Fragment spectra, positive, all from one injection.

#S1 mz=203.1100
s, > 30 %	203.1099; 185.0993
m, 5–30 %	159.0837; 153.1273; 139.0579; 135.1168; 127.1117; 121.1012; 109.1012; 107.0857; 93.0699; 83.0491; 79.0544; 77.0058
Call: Ion formula probably C10H19O2S+. Estimated probability 0.52. It comes off at 1.8 min.
Assigned peaks: m/z 203.1099 precursor; m/z 185.0993 C10H17OS+ loss of H2O; m/z 159.0837 C8H15OS+ loss of C2H4O; m/z 153.1273 C10H17O+ loss of H2OS; m/z 139.0579 C8H11S+ loss of C2H8O2; m/z 135.1168 C10H15+ loss of H4O2S; m/z 127.1117 C8H15O+ loss of C2H4OS; m/z 121.1012 C9H13+ loss of CH6O2S; m/z 109.1012 C8H13+ loss of C2H6O2S; m/z 107.0857 C8H11+ loss of C2H8O2S; m/z 93.0699 C7H9+; m/z 83.0491 C5H7O+; m/z 79.0544 C6H7+; m/z 77.0058 C2H5OS+

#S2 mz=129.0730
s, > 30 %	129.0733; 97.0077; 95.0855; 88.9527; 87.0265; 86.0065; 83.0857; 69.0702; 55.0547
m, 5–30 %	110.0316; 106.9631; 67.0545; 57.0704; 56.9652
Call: Composition C7H13S+; not identified further. It comes off at 1.8 min.

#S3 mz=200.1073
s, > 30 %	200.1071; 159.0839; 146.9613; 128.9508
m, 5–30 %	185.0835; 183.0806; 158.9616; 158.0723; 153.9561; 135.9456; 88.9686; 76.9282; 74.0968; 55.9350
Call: Ion formula probably C13H14NO+. Much of the strong signal is not assigned to this ion. It comes off at 1.9 min.

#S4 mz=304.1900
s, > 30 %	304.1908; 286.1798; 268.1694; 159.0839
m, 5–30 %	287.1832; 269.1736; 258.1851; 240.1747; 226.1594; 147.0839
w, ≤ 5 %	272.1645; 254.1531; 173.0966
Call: Ion formula probably C18H26NO3+. Estimated probability 0.84. It comes off at 2.0 min.
Assigned peaks: m/z 304.1908 precursor; m/z 286.1798 C18H24NO2+ loss of H2O; m/z 272.1645 C17H22NO2+ loss of CH4O; m/z 268.1694 C18H22NO+ loss of 2 H2O; m/z 258.1851 C17H24NO+ loss of CH2O2; m/z 240.1747 C17H22N+ loss of CH2O2 + H2O; m/z 226.1594 C16H20N+ loss of C2H6O3

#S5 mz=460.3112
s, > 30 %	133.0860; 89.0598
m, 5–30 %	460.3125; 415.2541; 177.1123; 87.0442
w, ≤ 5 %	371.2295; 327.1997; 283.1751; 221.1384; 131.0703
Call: Tentatively PEG-10EO, CCOCCOCCOCCOCCOCCOCCOCCOCCOCCO (C20H42O10, [M+NH4]+). Estimated probability 0.55. It comes off at 1.9 min.
Structure candidates for C20H42O10 [M+NH4]+, most likely first: PEG-10EO, CCOCCOCCOCCOCCOCCOCCOCCOCCOCCO: 55%; other: 45%
Assigned peaks: m/z 460.3125 precursor; m/z 415.2541 C18H39O10+ loss of C2H7N; m/z 221.1384 C10H21O5+; m/z 177.1123 C8H17O4+; m/z 133.0860 C6H13O3+; m/z 89.0598 C4H9O2+; m/z 87.0442 C4H7O2+

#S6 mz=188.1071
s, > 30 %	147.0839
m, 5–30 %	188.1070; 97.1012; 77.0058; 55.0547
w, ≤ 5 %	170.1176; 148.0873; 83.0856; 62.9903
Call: Ion formula probably C12H14NO+. Another ion of the same compound would help confirm this. Much of the strong signal is not assigned to this ion. It comes off at 1.9 min.

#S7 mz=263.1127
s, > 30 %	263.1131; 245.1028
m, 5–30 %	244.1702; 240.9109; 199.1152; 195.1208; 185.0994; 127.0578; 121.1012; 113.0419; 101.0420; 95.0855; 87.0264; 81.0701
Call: Composition C11H19O7+; not identified further. This scan alone may not settle the call. It comes off at 1.9 min.

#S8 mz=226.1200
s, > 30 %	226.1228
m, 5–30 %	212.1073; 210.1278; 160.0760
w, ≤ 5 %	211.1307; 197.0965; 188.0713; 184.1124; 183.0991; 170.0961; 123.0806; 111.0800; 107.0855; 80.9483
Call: Small ions: 170.0961 C12H12N+, 107.0855 C8H11+. It comes off at 1.8 min.

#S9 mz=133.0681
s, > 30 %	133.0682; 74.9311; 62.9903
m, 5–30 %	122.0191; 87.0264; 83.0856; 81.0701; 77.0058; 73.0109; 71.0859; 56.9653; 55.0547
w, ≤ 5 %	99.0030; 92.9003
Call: Ion formula probably C6H13OS+. Estimated probability 0.70. It comes off at 1.9 min.
Structure candidates for C6H12OS [M+H]+, most likely first: 1-sulfinylhexane, CCCCCC=S=O: 17%; 3-methyl-1-sulfinylpentane, CCC(C)CC=S=O: 4%; other: 79%
Assigned peaks: m/z 133.0682 precursor; m/z 87.0264 C4H7S+ loss of C2H6O; m/z 83.0856 C6H11+ loss of H2OS; m/z 81.0701 C6H9+ loss of H4OS; m/z 77.0058 C2H5OS+ loss of C4H8; m/z 73.0109 C3H5S+ loss of C3H8O; m/z 71.0859 C5H11+ loss of CH2OS; m/z 62.9903 CH3OS+ loss of C5H10; m/z 55.0547 C4H7+ loss of C2H6OS

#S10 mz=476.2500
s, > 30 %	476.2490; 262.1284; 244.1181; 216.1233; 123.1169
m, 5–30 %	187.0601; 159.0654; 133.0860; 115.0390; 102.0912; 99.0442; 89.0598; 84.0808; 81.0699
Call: Small ions: 123.1169 C9H15+, 115.0390 C5H7O3+, 89.0598 C4H9O2+, 84.0808 C5H10N+, 81.0699 C6H9+. Commonly read as 89.0598 (polyethylene glycol unit), though other structures fit. Formula candidates: C22H38NO10+ (95% of fragment height). It comes off at 1.9 min.

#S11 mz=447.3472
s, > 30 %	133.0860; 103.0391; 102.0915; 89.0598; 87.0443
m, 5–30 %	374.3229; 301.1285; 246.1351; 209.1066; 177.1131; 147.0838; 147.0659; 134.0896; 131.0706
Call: Composition C28H47O4+; not identified further. This scan alone may not settle the call. Estimated probability 0.91. It comes off at 1.9 min.
Assigned peaks: m/z 147.0659 C6H11O4+; m/z 131.0706 C6H11O3+; m/z 103.0391 C4H7O3+; m/z 87.0443 C4H7O2+

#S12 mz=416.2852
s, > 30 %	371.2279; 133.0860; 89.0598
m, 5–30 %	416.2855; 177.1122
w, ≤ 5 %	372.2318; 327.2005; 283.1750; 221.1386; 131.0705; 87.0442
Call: Ion C18H42NO9+, likely [M+NH4]+ of C18H38O9; structure open. Class: Organooxygen compounds. Estimated probability 0.84. It comes off at 1.8 min.
Structure candidates for C18H38O9 [M+NH4]+, most likely first: 3,6,9,12,15,18,21,24-octaoxahexacosan-1-ol, CCOCCOCCOCCOCCOCCOCCOCCOCCO: 41%; other: 59%
Assigned peaks: m/z 416.2855 precursor; m/z 371.2279 C16H35O9+ loss of C2H7N; m/z 327.2005 C14H31O8+ loss of C4H11NO; m/z 283.1750 C12H27O7+; m/z 221.1386 C10H21O5+; m/z 177.1122 C8H17O4+; m/z 133.0860 C6H13O3+; m/z 89.0598 C4H9O2+; m/z 87.0442 C4H7O2+

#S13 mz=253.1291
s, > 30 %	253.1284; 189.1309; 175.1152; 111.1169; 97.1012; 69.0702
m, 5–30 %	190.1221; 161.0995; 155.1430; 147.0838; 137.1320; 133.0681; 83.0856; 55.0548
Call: Ion formula probably C11H17N4O3+. The call may need more than this one scan. Estimated probability 0.56. It comes off at 2.0 min.
Structure candidates for C11H16N4O3 [M+H]+, most likely first: Histidylproline, NC(Cc1c[nH]cn1)C(=O)N1CCCC1C(=O)O: 37%; Pro-His, O=C(O)C(Cc1cnc[nH]1)NC(=O)C1CCCN1: 3%; other: 60%
Assigned peaks: m/z 253.1284 precursor; m/z 111.1169 C8H15+; m/z 97.1012 C7H13+; m/z 83.0856 C6H11+; m/z 69.0702 C5H9+; m/z 55.0548 C4H7+

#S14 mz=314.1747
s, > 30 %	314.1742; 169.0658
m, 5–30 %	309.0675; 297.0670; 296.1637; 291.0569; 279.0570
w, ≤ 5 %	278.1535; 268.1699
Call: Ion formula probably C19H24NO3+. Estimated probability 0.88. It comes off at 1.8 min.
Assigned peaks: m/z 314.1742 precursor; m/z 296.1637 C19H22NO2+ loss of H2O; m/z 278.1535 C19H20NO+ loss of 2 H2O; m/z 268.1699 C18H22NO+ loss of CH2O2; m/z 169.0658 C12H9O+

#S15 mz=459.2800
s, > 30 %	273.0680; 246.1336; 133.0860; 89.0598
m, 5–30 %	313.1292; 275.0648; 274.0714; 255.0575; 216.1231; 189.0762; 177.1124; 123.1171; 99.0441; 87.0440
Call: Likely decaethylene glycol, OCCOCCOCCOCCOCCOCCOCCOCCOCCOCCO (C20H42O11, [M+H]+). Class: Organooxygen compounds. Estimated probability 0.73. It comes off at 2.0 min.
Structure candidates for C20H42O11 [M+H]+, most likely first: decaethylene glycol, OCCOCCOCCOCCOCCOCCOCCOCCOCCOCCO: 73%; other: 27%
Assigned peaks: m/z 189.0762 C8H13O5+; m/z 177.1124 C8H17O4+; m/z 133.0860 C6H13O3+; m/z 123.1171 C9H15+; m/z 99.0441 C5H7O2+; m/z 89.0598 C4H9O2+; m/z 87.0440 C4H7O2+

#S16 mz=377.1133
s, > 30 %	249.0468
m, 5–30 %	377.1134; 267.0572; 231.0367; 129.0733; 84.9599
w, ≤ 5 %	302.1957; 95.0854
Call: Formula candidates: C19H19F2N2O2S+ (80% of fragment height). It comes off at 1.9 min.

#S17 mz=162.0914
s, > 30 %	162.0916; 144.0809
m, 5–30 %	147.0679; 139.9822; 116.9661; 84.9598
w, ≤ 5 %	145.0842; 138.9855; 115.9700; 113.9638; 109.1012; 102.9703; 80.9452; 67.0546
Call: Ion C10H12NO+, likely [M+H]+ of C10H11NO; structure open. Estimated probability 0.88. It comes off at 1.8 min.
Structure candidates for C10H11NO [M+H]+, most likely first: 2,3-dimethylindol-3-ol, CC1=Nc2ccccc2C1(C)O: 29%; 3,3-dimethyl-1H-indol-2-one, CC1(C)C(=O)Nc2ccccc21: 10%; other: 61%
Assigned peaks: m/z 162.0916 precursor; m/z 147.0679 C9H9NO+•; m/z 144.0809 C10H10N+ loss of H2O; m/z 67.0546 C5H7+ loss of C5H5NO

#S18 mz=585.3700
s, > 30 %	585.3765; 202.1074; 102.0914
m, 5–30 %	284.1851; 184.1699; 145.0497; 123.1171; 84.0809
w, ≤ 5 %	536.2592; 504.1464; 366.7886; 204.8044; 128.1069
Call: Ion formula probably C30H53N2O9+. Estimated probability 0.69. It comes off at 1.8 min.
Structure candidates for C30H52N2O9 [M+H]+, most likely first: CC1(C)CC(OC(=O)CCC(=O)OC2CC(C)(C)N(CCOC(=O)CCC(=O)O)C(C)(C)C2)CC(C)(C)N1CCO (in silico): 10%; other: 90%
Assigned peaks: m/z 585.3765 precursor; m/z 284.1851 C15H26NO4+; m/z 202.1074 C9H16NO4+; m/z 184.1699 C11H22NO+; m/z 145.0497 C6H9O4+; m/z 123.1171 C9H15+; m/z 102.0914 C5H12NO+; m/z 84.0809 C5H10N+

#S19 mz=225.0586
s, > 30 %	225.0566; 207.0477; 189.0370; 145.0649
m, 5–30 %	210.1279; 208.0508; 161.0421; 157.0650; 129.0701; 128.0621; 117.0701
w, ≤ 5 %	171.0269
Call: Ion formula probably C11H13O3S+. Estimated probability 0.66. It comes off at 2.0 min.
Assigned peaks: m/z 225.0566 precursor; m/z 207.0477 C11H11O2S+ loss of H2O; m/z 189.0370 C11H9OS+ loss of 2 H2O; m/z 171.0269 C11H7S+ loss of 3 H2O; m/z 161.0421 C10H9S+ loss of CH2O2 + H2O; m/z 157.0650 C11H9O+ loss of H4O2S; m/z 145.0649 C10H9O+ loss of CH4O2S; m/z 129.0701 C10H9+ loss of CH4O3S; m/z 128.0621 C10H8+•; m/z 117.0701 C9H9+

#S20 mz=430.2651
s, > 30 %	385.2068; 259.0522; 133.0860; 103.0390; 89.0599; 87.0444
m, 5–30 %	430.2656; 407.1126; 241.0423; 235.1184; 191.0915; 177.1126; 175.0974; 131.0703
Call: Tentatively CCOC(=O)COCCOCCOCCOCCOCCOCCOCCO (C18H36O10, [M+NH4]+). Class: Carboxylic acids and derivatives. Estimated probability 0.66. It comes off at 1.8 min.
Structure candidates for C18H36O10 [M+NH4]+, most likely first: CCOC(=O)COCCOCCOCCOCCOCCOCCOCCO: 66%; COC(=O)CCOCCOCCOCCOCCOCCOCCOCCO: 5%; other: 29%
Assigned peaks: m/z 430.2656 precursor; m/z 385.2068 C16H33O10+ loss of C2H7N; m/z 235.1184 C10H19O6+; m/z 191.0915 C8H15O5+; m/z 177.1126 C8H17O4+; m/z 175.0974 C8H15O4+; m/z 133.0860 C6H13O3+; m/z 131.0703 C6H11O3+; m/z 103.0390 C4H7O3+; m/z 89.0599 C4H9O2+; m/z 87.0444 C4H7O2+

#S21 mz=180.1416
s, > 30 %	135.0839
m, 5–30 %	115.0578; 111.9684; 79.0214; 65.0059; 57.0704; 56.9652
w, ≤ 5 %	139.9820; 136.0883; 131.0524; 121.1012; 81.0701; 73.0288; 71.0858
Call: Mass differences fit C2H7N to 135.0839. It comes off at 1.8 min.

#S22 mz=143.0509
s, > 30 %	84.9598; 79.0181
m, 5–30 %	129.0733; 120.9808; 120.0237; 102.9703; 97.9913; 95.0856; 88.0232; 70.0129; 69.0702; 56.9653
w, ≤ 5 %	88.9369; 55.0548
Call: Small ions: 95.0856 C7H11+, 69.0702 C5H9+. It comes off at 1.8 min.

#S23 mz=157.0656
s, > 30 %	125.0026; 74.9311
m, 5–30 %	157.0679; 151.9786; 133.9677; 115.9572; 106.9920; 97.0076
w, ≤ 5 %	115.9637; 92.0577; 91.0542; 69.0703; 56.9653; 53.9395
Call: Composition C6H14NaOS+; not identified further. Another ion of the same compound would help confirm this. Much of the strong signal is not assigned to this ion. It comes off at 1.8 min.

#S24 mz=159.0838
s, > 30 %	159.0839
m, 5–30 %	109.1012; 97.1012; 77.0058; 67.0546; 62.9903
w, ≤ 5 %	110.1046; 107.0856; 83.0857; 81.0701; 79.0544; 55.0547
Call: Ion C8H15OS+, likely [M+H]+ of C8H14OS; structure open. Estimated probability 0.76. It comes off at 2.0 min.
Structure candidates for C8H14OS [M+H]+, most likely first: 1-oxido-4-propan-2-ylidenethian-1-ium, CC(C)=C1CC[S+]([O-])CC1: 5%; O=S=CCC1CCCCC1 (in silico): 5%; other: 90%
Assigned peaks: m/z 159.0839 precursor; m/z 109.1012 C8H13+ loss of H2OS; m/z 107.0856 C8H11+ loss of H4OS; m/z 97.1012 C7H13+ loss of CH2OS; m/z 77.0058 C2H5OS+ loss of C6H10; m/z 67.0546 C5H7+ loss of C3H8OS; m/z 62.9903 CH3OS+ loss of C7H12; m/z 55.0547 C4H7+

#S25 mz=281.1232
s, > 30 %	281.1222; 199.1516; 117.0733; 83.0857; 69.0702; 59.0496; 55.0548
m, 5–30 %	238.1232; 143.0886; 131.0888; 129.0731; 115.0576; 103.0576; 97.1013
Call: Small ions: 83.0857 C6H11+, 69.0702 C5H9+, 59.0496 C3H7O+, 55.0548 C4H7+. It comes off at 2.0 min.

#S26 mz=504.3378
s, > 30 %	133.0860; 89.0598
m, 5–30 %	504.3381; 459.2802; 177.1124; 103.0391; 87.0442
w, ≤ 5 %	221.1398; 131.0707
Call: Tentatively CCOCCOCCOCCOCCOCCOCCOCCOCCOCCOCCO (C22H46O11, [M+NH4]+). Class: Organooxygen compounds. Estimated probability 0.64. It comes off at 2.0 min.
Structure candidates for C22H46O11 [M+NH4]+, most likely first: CCOCCOCCOCCOCCOCCOCCOCCOCCOCCOCCO: 64%; OCCOCCOCCOCCOCCCCOCCOCCOCCOCCOCCO: 3%; other: 33%
Assigned peaks: m/z 504.3381 precursor; m/z 459.2802 C20H43O11+ loss of C2H7N; m/z 221.1398 C10H21O5+; m/z 177.1124 C8H17O4+; m/z 133.0860 C6H13O3+; m/z 103.0391 C4H7O3+; m/z 89.0598 C4H9O2+; m/z 87.0442 C4H7O2+

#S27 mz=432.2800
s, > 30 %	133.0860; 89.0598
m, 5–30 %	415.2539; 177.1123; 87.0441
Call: Likely Nonaethylene glycol, OCCOCCOCCOCCOCCOCCOCCOCCOCCO (C18H38O10, [M+NH4]+). Class: Organooxygen compounds. Estimated probability 0.88. It comes off at 1.9 min.
Structure candidates for C18H38O10 [M+NH4]+, most likely first: Nonaethylene glycol, OCCOCCOCCOCCOCCOCCOCCOCCOCCO: 88%; other: 12%
Assigned peaks: m/z 415.2539 C18H39O10+ loss of NH3; m/z 177.1123 C8H17O4+; m/z 133.0860 C6H13O3+; m/z 89.0598 C4H9O2+; m/z 87.0441 C4H7O2+

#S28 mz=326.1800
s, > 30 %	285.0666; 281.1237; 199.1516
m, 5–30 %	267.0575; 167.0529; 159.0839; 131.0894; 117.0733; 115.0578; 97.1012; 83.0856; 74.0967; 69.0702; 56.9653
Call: Mass differences fit C2H7N to 281.1237. Small ions: 97.1012 C7H13+, 83.0856 C6H11+, 74.0967 C4H12N+, 69.0702 C5H9+. It comes off at 2.0 min.

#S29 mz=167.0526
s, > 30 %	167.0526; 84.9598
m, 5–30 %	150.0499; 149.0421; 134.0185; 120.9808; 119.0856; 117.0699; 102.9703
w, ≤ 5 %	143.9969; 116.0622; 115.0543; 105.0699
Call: Ion C9H11OS+, likely [M+H]+ of C9H10OS; structure open. This scan alone may not settle the call. Estimated probability 0.89. It comes off at 2.0 min.
Assigned peaks: m/z 167.0526 precursor; m/z 150.0499 C9H10S+•; m/z 149.0421 C9H9S+ loss of H2O; m/z 134.0185 C8H6S+•; m/z 119.0856 C9H11+ loss of OS; m/z 117.0699 C9H9+ loss of H2OS; m/z 105.0699 C8H9+ loss of CH2OS

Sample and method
Source given for the study: environmental samples
Mass spectrometer: Q Exactive
Preparation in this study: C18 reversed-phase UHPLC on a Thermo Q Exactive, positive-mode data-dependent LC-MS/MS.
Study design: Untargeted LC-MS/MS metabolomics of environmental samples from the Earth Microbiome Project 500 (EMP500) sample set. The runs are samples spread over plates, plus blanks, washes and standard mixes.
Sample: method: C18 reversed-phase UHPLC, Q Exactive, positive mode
Dataset: EMP 500 Metabolomics
Keywords: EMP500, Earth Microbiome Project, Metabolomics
